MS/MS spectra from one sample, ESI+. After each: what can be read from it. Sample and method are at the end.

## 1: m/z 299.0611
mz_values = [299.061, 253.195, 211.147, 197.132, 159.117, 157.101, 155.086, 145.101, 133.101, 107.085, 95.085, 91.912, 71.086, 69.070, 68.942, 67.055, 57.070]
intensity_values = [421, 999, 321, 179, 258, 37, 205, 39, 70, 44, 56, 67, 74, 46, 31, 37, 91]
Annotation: Reads as metal adduct ion. A better scan would help confirm this. (p = 0.73). Retention time: 5.9 min.

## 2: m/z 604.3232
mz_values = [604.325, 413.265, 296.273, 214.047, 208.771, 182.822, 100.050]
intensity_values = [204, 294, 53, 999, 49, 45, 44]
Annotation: Ion C34H47NNaO7+, likely [M+Na]+ of C34H47NO7; structure open. A better scan would help confirm this. (p = 0.78). Retention time: 5.9 min.
Possible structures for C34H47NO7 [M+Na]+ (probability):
  CC(CCC(=O)O)C1CCC2C3C(O)CC4CC(OC(=O)CC5C(=O)Nc6ccccc65)CCC4(C)C3CC(O)C12C (in silico) (14%)
  not listed (86%)

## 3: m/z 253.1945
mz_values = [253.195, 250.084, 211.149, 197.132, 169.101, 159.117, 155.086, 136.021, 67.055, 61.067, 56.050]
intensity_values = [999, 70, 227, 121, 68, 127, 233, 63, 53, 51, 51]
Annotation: Mass differences fit C4H8 to 197.132. Composition C19H25+; not identified further. A better scan would help confirm this. (p = 0.98). Retention time: 5.9 min.

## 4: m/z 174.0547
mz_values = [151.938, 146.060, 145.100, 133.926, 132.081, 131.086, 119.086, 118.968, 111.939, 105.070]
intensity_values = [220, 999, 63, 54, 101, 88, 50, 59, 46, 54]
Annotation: Mass differences fit CO to 146.060. Ion C10H8NO2+, likely [M+H]+ of C10H7NO2; structure open. (p = 0.86). Retention time: 6.0 min.
Possible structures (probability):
  (2-oxo-2,3-dihydro-1H-indol-3-yl)acetic acid, O=C(O)CC1C(O)=Nc2ccccc21 as [M+H-H2O]+ (18%)
  N-Phenylmaleimide, O=C1C=CC(=O)N1c1ccccc1 as [M+H]+ (9%)
  2-quinolinecarboxylic acid, O=C(O)c1ccc2ccccc2n1 as [M+H]+ (4%)
  not listed (69%)

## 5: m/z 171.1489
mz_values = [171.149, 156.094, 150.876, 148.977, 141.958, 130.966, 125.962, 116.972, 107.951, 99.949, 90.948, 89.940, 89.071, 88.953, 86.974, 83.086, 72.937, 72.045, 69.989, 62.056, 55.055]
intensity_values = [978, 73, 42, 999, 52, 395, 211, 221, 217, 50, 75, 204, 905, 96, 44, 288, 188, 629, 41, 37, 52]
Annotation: Main product ions: 89.071 C3H9N2O+, 83.086 C6H11+, 72.045 C3H6NO+. Ion formula probably C9H19N2O+. Retention time: 6.0 min.

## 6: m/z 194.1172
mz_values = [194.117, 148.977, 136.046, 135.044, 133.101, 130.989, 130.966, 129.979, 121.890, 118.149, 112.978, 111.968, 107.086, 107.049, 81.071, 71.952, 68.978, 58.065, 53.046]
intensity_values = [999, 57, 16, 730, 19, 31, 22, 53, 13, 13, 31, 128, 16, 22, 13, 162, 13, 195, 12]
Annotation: Mass differences fit C3H9N to 135.044. Peaks explained: 135.044 C8H7O2+, 58.065 C3H8N+. Ion C11H16NO2+, likely [M]+ of C11H16NO2; structure open. (p = 0.80). Retention time: 6.0 min.
Possible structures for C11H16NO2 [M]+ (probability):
  (4-carboxyphenyl)methyl-trimethylazanium, C[N+](C)(C)Cc1ccc(C(=O)O)cc1 (48%)
  (3-carboxyphenyl)methyl-trimethylazanium, C[N+](C)(C)Cc1cccc(C(=O)O)c1 (3%)
  not listed (49%)

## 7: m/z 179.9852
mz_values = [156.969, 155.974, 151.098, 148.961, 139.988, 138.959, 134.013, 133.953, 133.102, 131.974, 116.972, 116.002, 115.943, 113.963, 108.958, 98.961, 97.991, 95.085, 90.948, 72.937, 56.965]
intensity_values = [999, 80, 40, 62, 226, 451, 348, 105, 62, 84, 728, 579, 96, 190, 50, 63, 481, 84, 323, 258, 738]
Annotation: Reads as inorganic or metal-containing ion. (p = 0.80). Retention time: 6.0 min.

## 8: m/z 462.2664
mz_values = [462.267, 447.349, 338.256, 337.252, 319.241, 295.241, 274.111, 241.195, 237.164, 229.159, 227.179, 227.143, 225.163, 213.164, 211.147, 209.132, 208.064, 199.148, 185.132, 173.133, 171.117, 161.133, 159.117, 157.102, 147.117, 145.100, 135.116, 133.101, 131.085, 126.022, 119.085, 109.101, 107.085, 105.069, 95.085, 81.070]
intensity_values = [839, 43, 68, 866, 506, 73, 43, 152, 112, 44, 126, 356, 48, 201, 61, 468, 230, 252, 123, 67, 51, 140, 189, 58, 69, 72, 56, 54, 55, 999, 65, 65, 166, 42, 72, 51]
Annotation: Fragments: 337.252 C24H33O+, 319.241 C24H31+, 227.143 C16H19O+, 209.132 C16H17+, 199.148 C15H19+, 126.022 C2H8NO3S+. Ion formula probably C26H40NO4S+. (p = 0.64). Retention time: 6.1 min.

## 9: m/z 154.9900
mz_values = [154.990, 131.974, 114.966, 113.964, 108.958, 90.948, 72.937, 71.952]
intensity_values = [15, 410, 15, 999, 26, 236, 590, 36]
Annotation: Reads as inorganic or metal-containing ion. (p = 0.80). Retention time: 6.1 min.

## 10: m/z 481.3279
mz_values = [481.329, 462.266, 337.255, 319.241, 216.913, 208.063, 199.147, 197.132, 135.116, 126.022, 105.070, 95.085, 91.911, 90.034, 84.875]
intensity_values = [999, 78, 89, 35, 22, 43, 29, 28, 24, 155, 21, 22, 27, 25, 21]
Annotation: Composition C29H46NaO4+; not identified further. This ion alone may not settle the call. Retention time: 6.1 min.

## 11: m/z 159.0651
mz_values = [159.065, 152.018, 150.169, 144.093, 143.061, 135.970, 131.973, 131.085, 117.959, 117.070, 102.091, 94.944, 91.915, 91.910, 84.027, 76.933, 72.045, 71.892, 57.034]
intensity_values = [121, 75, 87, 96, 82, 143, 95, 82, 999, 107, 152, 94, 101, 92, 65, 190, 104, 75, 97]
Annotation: Reads as inorganic or metal-containing ion. A better scan would help confirm this. (p = 0.78). Retention time: 6.1 min.

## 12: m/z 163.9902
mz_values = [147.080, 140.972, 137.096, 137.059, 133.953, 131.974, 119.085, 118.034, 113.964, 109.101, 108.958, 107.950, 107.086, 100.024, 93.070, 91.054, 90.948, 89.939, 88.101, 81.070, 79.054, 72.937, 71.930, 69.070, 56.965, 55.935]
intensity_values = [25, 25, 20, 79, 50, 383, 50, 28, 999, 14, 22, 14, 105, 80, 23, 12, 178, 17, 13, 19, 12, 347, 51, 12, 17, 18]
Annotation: Reads as inorganic or metal-containing ion. (p = 0.80). Retention time: 6.1 min.

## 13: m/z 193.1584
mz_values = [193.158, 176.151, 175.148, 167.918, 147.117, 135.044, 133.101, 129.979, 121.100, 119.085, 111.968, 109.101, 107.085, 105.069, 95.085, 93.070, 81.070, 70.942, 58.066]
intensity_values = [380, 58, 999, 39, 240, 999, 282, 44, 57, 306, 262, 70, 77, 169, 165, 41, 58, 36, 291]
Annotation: Mass differences fit H2O to 175.148, C2H6O to 147.117. Peaks explained: 175.148 C13H19+, 147.117 C11H15+, 133.101 C10H13+, 119.085 C9H11+, 105.069 C8H9+, 95.085 C7H11+. Ion C13H21O+, likely [M+H]+ of C13H20O; structure open. (p = 0.73). Retention time: 6.2 min.
Possible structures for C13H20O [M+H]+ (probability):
  Ionone, CC(=O)C=CC1C(C)=CCCC1(C)C (18%)
  not listed (82%)

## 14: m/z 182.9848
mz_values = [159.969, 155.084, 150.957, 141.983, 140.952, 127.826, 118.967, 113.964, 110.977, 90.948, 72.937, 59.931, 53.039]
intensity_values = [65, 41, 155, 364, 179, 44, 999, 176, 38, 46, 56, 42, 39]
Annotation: Reads as inorganic or metal-containing ion. (p = 0.80). Retention time: 6.2 min.

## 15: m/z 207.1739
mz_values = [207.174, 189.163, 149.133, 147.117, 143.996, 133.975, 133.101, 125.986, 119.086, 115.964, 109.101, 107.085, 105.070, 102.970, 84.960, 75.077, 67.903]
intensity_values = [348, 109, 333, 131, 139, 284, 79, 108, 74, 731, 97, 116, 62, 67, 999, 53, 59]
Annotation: Mass differences fit H2O to 189.163. Assigned ions: 189.163 C14H21+, 149.133 C11H17+, 147.117 C11H15+, 107.085 C8H11+. Composition C14H23O+; not identified further. Much of the strong signal is not assigned to this ion. Retention time: 6.2 min.

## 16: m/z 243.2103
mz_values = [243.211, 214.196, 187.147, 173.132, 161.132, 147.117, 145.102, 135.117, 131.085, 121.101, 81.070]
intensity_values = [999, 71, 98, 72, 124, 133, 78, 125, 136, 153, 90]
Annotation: Mass differences fit C4H8 to 187.147. Composition C18H27+; not identified further. A better scan would help confirm this. (p = 0.93). Retention time: 6.2 min.
Possible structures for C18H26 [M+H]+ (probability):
  octadeca-1,3,6,9,12,15-hexaene, C=CC=CCC=CCC=CCC=CCC=CCC (19%)
  10-methylheptadeca-1,8-dien-11,13-diyne, C=CCCCCCC=CC(C)C#CC#CCCC (3%)
  5-methyltetracyclo[7.5.3.01,10.04,9]heptadeca-2,7-diene, CC1CC=CC23CCCC4(C=CC12)CCCCC43 (3%)
  not listed (75%)

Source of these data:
Organism or sample type: Mus musculus
Instrument: Q Exactive
Study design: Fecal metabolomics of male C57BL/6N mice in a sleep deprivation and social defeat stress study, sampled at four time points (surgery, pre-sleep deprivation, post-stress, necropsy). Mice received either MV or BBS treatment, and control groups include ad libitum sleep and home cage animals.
Sample metadata: time: pre sleep deprivation; extract: methanol-water (1:1); latitude and longitude as deposited: 42.06 N, 87.67 W; sleep: ad libitum; strain: C57BL/6N; material: stool; method: C18 reverse phase, positive mode, Q Exactive; treatment: MV
Title: ONR Primary - Stool
